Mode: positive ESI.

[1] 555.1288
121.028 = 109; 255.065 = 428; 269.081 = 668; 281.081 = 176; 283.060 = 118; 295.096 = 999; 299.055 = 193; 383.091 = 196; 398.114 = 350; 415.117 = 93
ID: Ranked ion formulas (unconfirmed): C31H23O10+ (score 0.88, explains 88%). If right, neutral C31H22O10, [M+H]+. Assuming C31H23O10+: peaks explained: 415.117 C25H19O6+, 383.091 C24H15O5+, 299.055 C16H11O6+, 295.096 C18H15O4+, 283.060 C16H11O5+, 281.081 C17H13O4+, 269.081 C16H13O4+, 255.065 C15H11O4+, 121.028 C7H5O2+. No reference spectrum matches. Observed at 10.9 min.

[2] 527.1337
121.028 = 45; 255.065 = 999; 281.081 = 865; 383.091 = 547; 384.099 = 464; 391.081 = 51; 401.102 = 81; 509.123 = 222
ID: Ion C30H23O9+, likely [M+H]+ of C30H22O9; structure open. Observed at 10.9 min.
Peak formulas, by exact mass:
- 509.123 C30H21O8+
- 401.102 C24H17O6+
- 391.081 C22H15O7+
- 383.091 C24H15O5+
- 281.081 C17H13O4+
- 255.065 C15H11O4+
- 121.028 C7H5O2+

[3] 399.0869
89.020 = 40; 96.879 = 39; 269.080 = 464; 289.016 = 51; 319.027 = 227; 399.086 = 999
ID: Ranked ion formulas (unconfirmed): C19H20NaO6S+ (score 0.12, explains 78%). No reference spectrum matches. Observed at 11.0 min.

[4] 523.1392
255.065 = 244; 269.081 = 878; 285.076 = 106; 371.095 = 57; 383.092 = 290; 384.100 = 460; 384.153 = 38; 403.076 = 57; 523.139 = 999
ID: Best ion formula, uncertain: C31H23O8+. Observed at 11.0 min.
Peak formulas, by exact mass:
- 523.139 precursor
- 285.076 C16H13O5+
- 269.081 C16H13O4+
- 255.065 C15H11O4+

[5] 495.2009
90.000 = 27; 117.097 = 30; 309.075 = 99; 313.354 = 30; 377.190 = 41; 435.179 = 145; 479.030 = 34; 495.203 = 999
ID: Mass differences fit C2H4O2 to 435.179. Ranked ion formulas (unconfirmed): C20H35N2O10S+ (score 0.25, explains 57%). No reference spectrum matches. Observed at 11.0 min.

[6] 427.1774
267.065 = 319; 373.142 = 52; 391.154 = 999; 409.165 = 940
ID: Mass differences fit H2O to 409.165. Ranked ion formulas (unconfirmed): C19H32NaO7S+ (score 0.22, explains 83%). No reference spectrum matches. Observed at 11.0 min.

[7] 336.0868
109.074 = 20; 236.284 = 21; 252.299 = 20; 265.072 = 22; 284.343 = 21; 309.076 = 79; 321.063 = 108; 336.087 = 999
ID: Composition C19H14NO5+; not identified further. This scan alone may not settle the call. Observed at 11.0 min.

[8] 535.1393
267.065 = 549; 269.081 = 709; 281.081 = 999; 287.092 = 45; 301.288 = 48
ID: Ranked ion formulas (unconfirmed): C32H23O8+ (score 0.63, explains 72%). Assuming C32H23O8+: main product ions: 281.081 C17H13O4+, 269.081 C16H13O4+, 267.065 C16H11O4+. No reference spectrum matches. Observed at 11.1 min.

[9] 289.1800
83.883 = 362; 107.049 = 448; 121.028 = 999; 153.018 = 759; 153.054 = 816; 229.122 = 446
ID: Best ion formula, uncertain: C18H25O3+. Observed at 11.1 min.
Structure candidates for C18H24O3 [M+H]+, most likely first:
- 4-[(2E)-3,7-dimethylocta-2,6-dienoxy]-3-methoxybenzaldehyde, COc1cc(C=O)ccc1OCC=C(C)CCC=C(C)C (0.22)
- 2-(3,7-dimethylocta-2,6-dienoxy)-6-methoxybenzaldehyde, COc1cccc(OCC=C(C)CCC=C(C)C)c1C=O (0.07)
- 1-[2,4-bis(3-methylbut-2-enoxy)phenyl]ethanone, CC(=O)c1ccc(OCC=C(C)C)cc1OCC=C(C)C (0.06)
- other (0.65)
Peak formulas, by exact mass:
- 229.122 C15H17O2+
- 153.054 C8H9O3+
- 121.028 C7H5O2+
- 107.049 C7H7O+

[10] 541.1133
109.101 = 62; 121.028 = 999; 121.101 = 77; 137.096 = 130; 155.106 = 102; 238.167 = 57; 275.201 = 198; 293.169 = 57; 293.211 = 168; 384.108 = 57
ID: Ion C30H21O10+, likely [M+H]+ of C30H20O10; structure open. Observed at 11.2 min.
Peak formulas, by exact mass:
- 121.028 C7H5O2+

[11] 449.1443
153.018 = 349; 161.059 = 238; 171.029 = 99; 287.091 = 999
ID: [M+H]+ of C22H24O10; probably Isosakuranin, COc1ccc(C2CC(=O)c3c(O)cc(OC4OC(CO)C(O)C(O)C4O)cc3O2)cc1 or a near isomer. Class: Flavonoids. Observed at 11.2 min.
Structure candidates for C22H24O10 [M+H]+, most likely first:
- Isosakuranin, COc1ccc(C2CC(=O)c3c(O)cc(OC4OC(CO)C(O)C(O)C4O)cc3O2)cc1 (0.10)
- other (0.90)
Peak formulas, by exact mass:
- 287.091 C16H15O5+
- 171.029 C7H7O5+
- 161.059 C10H9O2+
- 153.018 C7H5O4+

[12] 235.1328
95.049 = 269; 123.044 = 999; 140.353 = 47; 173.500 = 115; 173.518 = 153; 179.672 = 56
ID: Ion C14H19O3+, likely [M+H]+ of C14H18O3; structure open. Observed at 11.2 min.
Structure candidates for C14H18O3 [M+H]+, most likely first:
- (4-formylphenyl) heptanoate, CCCCCCC(=O)Oc1ccc(C=O)cc1 (0.13)
- other (0.87)
Peak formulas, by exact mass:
- 123.044 C7H7O2+
- 95.049 C6H7O+

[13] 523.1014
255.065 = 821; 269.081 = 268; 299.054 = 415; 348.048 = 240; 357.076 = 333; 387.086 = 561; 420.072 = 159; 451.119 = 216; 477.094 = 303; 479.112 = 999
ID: Best ion formula, uncertain: C30H19O9+. Observed at 11.2 min.
Peak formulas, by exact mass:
- 479.112 C29H19O7+
- 477.094 C29H17O7+
- 387.086 C23H15O6+
- 357.076 C22H13O5+
- 299.054 C16H11O6+
- 255.065 C15H11O4+

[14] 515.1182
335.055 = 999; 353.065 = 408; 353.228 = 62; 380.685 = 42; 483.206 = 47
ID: Best ion formula, uncertain: C25H23O12+. Observed at 11.2 min.
Peak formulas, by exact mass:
- 353.065 C19H13O7+
- 335.055 C19H11O6+

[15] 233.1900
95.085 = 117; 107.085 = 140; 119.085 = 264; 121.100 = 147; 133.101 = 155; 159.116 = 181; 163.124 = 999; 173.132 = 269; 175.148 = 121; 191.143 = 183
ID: Composition C16H25O+; not identified further. Observed at 11.3 min.
Structure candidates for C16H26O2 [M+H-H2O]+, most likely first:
- CC=C1CC2(O)OC3(CC2C(C)C)C(C)CCC13 (0.13)
- C=C1CC2(O)OC3(CC2(C)C(C)C)C(C)CCC13 (0.03)
- other (0.84)
Peak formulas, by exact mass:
- 191.143 C13H19O+
- 175.148 C13H19+
- 173.132 C13H17+
- 159.116 C12H15+
- 133.101 C10H13+
- 121.100 C9H13+
- 119.085 C9H11+
- 107.085 C8H11+
- 95.085 C7H11+

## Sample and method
Organism or sample type: Sorghum bicolor
Acquired on: Orbitrap Fusion
Study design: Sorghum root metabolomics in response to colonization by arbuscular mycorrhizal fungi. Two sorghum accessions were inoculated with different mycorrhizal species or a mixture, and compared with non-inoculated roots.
Material: root
Method: HSS T3 reversed-phase LC, positive ESI, Orbitrap Fusion
Strain: accession PI56
Title: Sorghum Root Metabolomics
